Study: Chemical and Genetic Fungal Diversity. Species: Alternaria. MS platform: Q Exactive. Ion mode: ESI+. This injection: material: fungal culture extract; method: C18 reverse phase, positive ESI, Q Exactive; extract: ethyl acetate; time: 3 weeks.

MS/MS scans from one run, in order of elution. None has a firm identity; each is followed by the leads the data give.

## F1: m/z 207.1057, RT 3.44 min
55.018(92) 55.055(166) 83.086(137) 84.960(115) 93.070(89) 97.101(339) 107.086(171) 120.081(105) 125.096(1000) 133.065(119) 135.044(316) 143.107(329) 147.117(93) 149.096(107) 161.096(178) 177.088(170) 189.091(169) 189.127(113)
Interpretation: By mass alone: 147.117 C11H15+, 143.107 C8H15O2+, 97.101 C7H13+, 83.086 C6H11+, 55.055 C4H7+. Ranked ion formulas (unconfirmed): C9H19O3S+ (51% of fragment height).

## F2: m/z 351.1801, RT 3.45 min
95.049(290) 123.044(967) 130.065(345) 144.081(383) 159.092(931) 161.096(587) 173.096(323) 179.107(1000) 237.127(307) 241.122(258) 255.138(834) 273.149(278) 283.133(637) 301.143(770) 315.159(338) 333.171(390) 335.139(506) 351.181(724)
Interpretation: Losses from the precursor: 2 H2O to 315.159. By mass alone: 159.092 C10H11N2+, 144.081 C10H10N+, 130.065 C9H8N+, 123.044 C7H7O2+, 95.049 C6H7O+. Often a marker: 159.092 (tryptophan immonium), 130.065 (indole methylene); isomers are possible. Ranked ion formulas (unconfirmed): C12H27N6O4S+ (91% of fragment height).

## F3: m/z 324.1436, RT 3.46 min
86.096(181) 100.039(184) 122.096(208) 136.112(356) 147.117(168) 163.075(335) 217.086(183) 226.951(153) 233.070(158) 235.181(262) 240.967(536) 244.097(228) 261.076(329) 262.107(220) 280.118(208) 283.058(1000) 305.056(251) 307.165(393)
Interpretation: Likely metal adduct ion.
